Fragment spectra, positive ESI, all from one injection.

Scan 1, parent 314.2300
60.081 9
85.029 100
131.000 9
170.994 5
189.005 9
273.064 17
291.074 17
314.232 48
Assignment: Best ion formula, uncertain: C17H32NO4+. Eluted at 283 s.
Peak assignments: 314.232: C17H32NO4+ (precursor) | 85.029: C4H5O2+ | 60.081: C3H10N+

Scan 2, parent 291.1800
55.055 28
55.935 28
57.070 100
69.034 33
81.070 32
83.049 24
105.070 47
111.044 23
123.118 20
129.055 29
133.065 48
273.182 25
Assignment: C14H27O6+; most likely C14H26O6 as [M+H]+. No structure assigned. A better scan would help confirm this. Eluted at 287 s.
Peak assignments: 133.065: C9H9O+ | 129.055: C6H9O3+ | 123.118: C9H15+ | 111.044: C6H7O2+ | 105.070: C8H9+ | 83.049: C5H7O+ | 81.070: C6H9+ | 69.034: C4H5O+ | 57.070: C4H9+ | 55.055: C4H7+

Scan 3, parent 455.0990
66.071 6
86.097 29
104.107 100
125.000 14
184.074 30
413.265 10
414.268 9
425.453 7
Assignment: By mass alone: 104.107 C5H14NO+, 86.097 C5H12N+. No formula scored well. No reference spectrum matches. Eluted at 288 s.

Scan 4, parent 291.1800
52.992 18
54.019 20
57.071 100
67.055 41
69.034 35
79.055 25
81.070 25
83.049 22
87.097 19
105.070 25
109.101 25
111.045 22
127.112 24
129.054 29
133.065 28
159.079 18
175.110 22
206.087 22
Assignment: C14H27O6+; most likely C14H26O6 as [M+H]+. No structure assigned. A better scan would help confirm this. Eluted at 289 s.
Structure candidates for C14H26O6 [M+H]+, most likely first: 35% 6-[2-(2-butoxyethoxy)ethoxy]-6-oxohexanoic acid, CCCCOCCOCCOC(=O)CCCCC(=O)O | 65% something else
Peak assignments: 133.065: C9H9O+ | 129.054: C6H9O3+ | 127.112: C8H15O+ | 111.045: C6H7O2+ | 109.101: C8H13+ | 105.070: C8H9+ | 83.049: C5H7O+ | 81.070: C6H9+ | 79.055: C6H7+ | 69.034: C4H5O+ | 67.055: C5H7+ | 57.071: C4H9+

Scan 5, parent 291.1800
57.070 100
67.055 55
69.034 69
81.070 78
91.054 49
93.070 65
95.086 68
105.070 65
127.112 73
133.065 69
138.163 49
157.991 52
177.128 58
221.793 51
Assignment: C14H27O6+; most likely C14H26O6 as [M+H]+. No structure assigned. A better scan would help confirm this. Eluted at 290 s.
Structure candidates for C14H26O6 [M+H]+, most likely first: 15% 6-[2-(2-butoxyethoxy)ethoxy]-6-oxohexanoic acid, CCCCOCCOCCOC(=O)CCCCC(=O)O | 85% something else
Peak assignments: 177.128: C12H17O+ | 133.065: C9H9O+ | 127.112: C8H15O+ | 105.070: C8H9+ | 95.086: C7H11+ | 93.070: C7H9+ | 91.054: C7H7+ | 81.070: C6H9+ | 69.034: C4H5O+ | 67.055: C5H7+ | 57.070: C4H9+

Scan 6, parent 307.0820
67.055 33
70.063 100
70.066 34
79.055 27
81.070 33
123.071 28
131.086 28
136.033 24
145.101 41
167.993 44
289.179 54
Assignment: By mass alone: 81.070 C6H9+, 79.055 C6H7+, 70.066 C4H8N+, 67.055 C5H7+. No formula scored well. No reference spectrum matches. Eluted at 292 s.

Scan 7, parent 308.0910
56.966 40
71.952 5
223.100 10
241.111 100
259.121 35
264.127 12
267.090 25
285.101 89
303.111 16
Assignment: Reads as metal adduct ion. Eluted at 292 s.

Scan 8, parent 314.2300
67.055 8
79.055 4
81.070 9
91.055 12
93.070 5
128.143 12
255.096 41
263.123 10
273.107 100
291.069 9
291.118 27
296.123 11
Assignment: Best ion formula, uncertain: C17H32NO4+. A better scan would help confirm this. Some main peaks are unassigned, so the spectrum may be mixed. Eluted at 293 s.

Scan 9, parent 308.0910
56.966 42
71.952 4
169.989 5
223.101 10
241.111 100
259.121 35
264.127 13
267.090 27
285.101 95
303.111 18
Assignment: Reads as metal adduct ion. Eluted at 294 s.

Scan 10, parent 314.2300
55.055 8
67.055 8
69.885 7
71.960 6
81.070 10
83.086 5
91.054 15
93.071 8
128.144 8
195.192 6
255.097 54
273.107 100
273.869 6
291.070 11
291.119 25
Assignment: Best ion formula, uncertain: C17H32NO4+. A better scan would help confirm this. Eluted at 295 s.

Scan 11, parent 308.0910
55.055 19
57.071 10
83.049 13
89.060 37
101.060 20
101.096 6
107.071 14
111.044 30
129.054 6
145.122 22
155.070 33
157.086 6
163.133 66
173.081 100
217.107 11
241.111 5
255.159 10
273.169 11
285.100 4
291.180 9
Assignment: By mass alone: 107.071 C4H11O3+, 89.060 C4H9O2+, 57.071 C4H9+, 55.055 C4H7+. Formula candidates: C10H18N3O6S+, score 0.18. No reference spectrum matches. Eluted at 297 s.

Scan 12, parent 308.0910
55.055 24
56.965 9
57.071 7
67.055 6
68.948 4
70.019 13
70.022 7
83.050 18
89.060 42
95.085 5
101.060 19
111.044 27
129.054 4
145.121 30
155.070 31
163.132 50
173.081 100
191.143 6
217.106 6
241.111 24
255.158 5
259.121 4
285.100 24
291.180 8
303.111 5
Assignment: By mass alone: 89.060 C4H9O2+, 67.055 C5H7+, 57.071 C4H9+, 55.055 C4H7+. No formula scored well. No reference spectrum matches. Eluted at 298 s.

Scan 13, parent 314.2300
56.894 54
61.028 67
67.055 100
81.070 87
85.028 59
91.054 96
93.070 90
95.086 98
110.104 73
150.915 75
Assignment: Best ion formula, uncertain: C17H32NO4+. A better scan would help confirm this. Eluted at 299 s.
Peak assignments: 95.086: C7H11+ | 93.070: C7H9+ | 91.054: C7H7+ | 85.028: C4H5O2+ | 81.070: C6H9+ | 67.055: C5H7+ | 61.028: C2H5O2+

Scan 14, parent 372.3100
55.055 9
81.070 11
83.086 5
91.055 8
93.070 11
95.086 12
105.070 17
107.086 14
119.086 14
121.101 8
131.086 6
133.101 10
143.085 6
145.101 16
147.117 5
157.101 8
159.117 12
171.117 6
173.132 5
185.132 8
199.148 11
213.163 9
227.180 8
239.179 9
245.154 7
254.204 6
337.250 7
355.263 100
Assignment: Ion formula C21H42NO4+; adduct and structure open. A better scan would help confirm this. Eluted at 303 s.
Structure candidates for C21H38O4 [M+NH4]+, most likely first: 11% Rioprostil, CCCCC(C)(O)CC=CC1C(O)CC(=O)C1CCCCCCCO | 89% something else
Peak assignments: 199.148: C15H19+ | 185.132: C14H17+ | 173.132: C13H17+ | 171.117: C13H15+ | 159.117: C12H15+ | 157.101: C12H13+ | 147.117: C11H15+ | 145.101: C11H13+ | 143.085: C11H11+ | 133.101: C10H13+ | 131.086: C10H11+ | 121.101: C9H13+ | 119.086: C9H11+ | 107.086: C8H11+ | 105.070: C8H9+ | 95.086: C7H11+ | 93.070: C7H9+ | 91.055: C7H7+ | 83.086: C6H11+ | 81.070: C6H9+ | 55.055: C4H7+

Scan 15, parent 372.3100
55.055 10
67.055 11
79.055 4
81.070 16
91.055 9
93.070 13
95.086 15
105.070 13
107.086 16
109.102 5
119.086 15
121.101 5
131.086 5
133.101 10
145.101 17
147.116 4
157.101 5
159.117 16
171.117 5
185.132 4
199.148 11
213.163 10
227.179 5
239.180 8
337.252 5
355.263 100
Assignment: Ion formula C21H42NO4+; adduct and structure open. A better scan would help confirm this. Eluted at 306 s.
Structure candidates for C21H38O4 [M+NH4]+, most likely first: 11% Rioprostil, CCCCC(C)(O)CC=CC1C(O)CC(=O)C1CCCCCCCO | 89% something else
Peak assignments: 199.148: C15H19+ | 185.132: C14H17+ | 171.117: C13H15+ | 159.117: C12H15+ | 157.101: C12H13+ | 147.116: C11H15+ | 145.101: C11H13+ | 133.101: C10H13+ | 131.086: C10H11+ | 121.101: C9H13+ | 119.086: C9H11+ | 109.102: C8H13+ | 107.086: C8H11+ | 105.070: C8H9+ | 95.086: C7H11+ | 93.070: C7H9+ | 91.055: C7H7+ | 81.070: C6H9+ | 79.055: C6H7+ | 67.055: C5H7+ | 55.055: C4H7+

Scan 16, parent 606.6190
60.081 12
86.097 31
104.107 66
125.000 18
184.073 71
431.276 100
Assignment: By mass alone: 104.107 C5H14NO+, 86.097 C5H12N+, 60.081 C3H10N+. No formula scored well. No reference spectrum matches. Eluted at 306 s.

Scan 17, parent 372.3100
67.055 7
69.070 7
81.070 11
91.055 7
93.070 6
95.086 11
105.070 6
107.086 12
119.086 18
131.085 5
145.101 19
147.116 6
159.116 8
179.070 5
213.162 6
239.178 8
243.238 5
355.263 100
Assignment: Ion formula C21H42NO4+; adduct and structure open. A better scan would help confirm this. Some main peaks are unassigned, so the spectrum may be mixed. Eluted at 307 s.

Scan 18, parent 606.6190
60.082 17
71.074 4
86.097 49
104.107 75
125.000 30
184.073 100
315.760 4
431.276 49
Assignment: By mass alone: 104.107 C5H14NO+, 86.097 C5H12N+, 60.082 C3H10N+. No formula scored well. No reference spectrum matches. Eluted at 308 s.

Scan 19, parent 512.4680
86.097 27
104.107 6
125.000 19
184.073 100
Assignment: By mass alone: 104.107 C5H14NO+, 86.097 C5H12N+. No formula scored well. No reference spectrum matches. Eluted at 309 s.

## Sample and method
Mass spectrometer: Q Exactive
Preparation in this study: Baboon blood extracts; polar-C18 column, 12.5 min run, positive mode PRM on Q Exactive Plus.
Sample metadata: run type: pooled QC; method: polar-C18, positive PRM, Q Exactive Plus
Project: Massive UTEP BB Pos PRM 04192019
